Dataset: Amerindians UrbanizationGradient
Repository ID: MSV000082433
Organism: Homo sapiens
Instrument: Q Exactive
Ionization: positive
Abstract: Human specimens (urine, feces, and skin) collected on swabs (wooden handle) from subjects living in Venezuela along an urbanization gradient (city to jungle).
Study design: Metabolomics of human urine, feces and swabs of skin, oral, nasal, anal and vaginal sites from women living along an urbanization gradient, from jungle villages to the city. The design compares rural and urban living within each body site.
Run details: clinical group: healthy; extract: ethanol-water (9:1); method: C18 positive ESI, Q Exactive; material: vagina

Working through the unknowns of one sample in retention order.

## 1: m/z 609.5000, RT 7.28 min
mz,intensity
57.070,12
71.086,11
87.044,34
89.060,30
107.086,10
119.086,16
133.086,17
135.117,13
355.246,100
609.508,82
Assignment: Fragments with one fitting formula: 119.086 C9H11+, 89.060 C4H9O2+, 87.044 C4H7O2+. Formula: undetermined. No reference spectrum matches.

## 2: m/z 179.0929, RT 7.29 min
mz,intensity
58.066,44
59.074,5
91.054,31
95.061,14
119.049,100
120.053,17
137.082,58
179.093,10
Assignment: Precursor loses C2H2O to 137.082. Composition C8H11N4O+; not identified further. Estimated probability 0.99.

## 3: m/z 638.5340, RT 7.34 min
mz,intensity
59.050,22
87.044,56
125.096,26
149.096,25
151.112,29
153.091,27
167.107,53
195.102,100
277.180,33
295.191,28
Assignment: Ion formula probably C38H72NO6+. Estimated probability 0.56.

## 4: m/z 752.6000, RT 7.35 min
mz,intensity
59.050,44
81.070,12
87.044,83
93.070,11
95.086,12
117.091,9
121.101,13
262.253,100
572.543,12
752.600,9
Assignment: Assigned ions: 262.253 C18H32N+, 87.044 C4H7O2+. Probably HexCer 38:3;O2, C44H81NO8, as [M+H]+. Estimated probability 0.72.

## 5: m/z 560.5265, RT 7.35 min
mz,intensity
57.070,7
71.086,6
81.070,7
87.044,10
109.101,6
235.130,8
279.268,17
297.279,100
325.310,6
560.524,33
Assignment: Fragments with one fitting formula: 87.044 C4H7O2+, 81.070 C6H9+, 57.070 C4H9+. Formula candidates: C33H70NO5+ 0.20. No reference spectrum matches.

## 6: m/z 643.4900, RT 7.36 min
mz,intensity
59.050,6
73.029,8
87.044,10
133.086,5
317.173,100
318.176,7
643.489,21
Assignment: Fragments with one fitting formula: 87.044 C4H7O2+, 73.029 C3H5O2+, 59.050 C3H7O+. Formula: undetermined. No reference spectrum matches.

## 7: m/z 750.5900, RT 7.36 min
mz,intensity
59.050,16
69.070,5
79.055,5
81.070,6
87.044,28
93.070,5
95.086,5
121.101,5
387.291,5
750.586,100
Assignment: Fragments with one fitting formula: 87.044 C4H7O2+, 81.070 C6H9+, 59.050 C3H7O+. Formula candidates: C44H80NO8+ 0.29. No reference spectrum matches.

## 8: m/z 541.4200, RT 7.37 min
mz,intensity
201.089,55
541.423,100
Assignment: Ion formula probably C33H58NaO4+. Another ion of the same compound would help confirm this. Estimated probability 0.55.

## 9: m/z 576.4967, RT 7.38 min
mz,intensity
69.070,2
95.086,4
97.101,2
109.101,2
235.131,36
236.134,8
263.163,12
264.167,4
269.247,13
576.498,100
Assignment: Likely formula C34H67NO4 ([M+Na]+, ion C34H67NNaO4+). A better scan would help confirm this. Estimated probability 0.76.

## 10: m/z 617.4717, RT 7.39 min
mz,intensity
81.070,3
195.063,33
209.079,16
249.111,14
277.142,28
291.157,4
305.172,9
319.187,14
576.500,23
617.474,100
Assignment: Fragments with one fitting formula: 81.070 C6H9+. Formula: undetermined. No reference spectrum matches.

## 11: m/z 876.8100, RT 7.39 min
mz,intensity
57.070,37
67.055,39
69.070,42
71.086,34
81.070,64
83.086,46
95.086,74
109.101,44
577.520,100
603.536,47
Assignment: Fragments with one fitting formula: 95.086 C7H11+, 83.086 C6H11+, 81.070 C6H9+. Formula: undetermined. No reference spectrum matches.

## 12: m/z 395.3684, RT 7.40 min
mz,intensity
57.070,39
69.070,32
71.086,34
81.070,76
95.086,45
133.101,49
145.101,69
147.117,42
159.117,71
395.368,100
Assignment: Likely formula C29H50O2 ([M+H-2H2O]+, ion C29H47+). Estimated probability 0.86.

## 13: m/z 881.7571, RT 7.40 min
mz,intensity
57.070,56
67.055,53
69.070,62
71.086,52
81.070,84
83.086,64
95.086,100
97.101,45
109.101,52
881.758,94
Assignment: Likely formula C55H102O6 ([M+Na]+, ion C55H102NaO6+). Estimated probability 0.89.

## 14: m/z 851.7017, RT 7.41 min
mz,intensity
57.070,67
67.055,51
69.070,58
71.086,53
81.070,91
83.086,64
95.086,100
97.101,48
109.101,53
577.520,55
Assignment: Fragments with one fitting formula: 95.086 C7H11+, 81.070 C6H9+, 57.070 C4H9+. Formula: undetermined. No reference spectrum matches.

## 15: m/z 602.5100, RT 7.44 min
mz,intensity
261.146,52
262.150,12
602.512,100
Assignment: Probably Cer 36:2;O3, C36H69NO4, as [M+Na]+. Another ion of the same compound would help confirm this. Estimated probability 0.74.
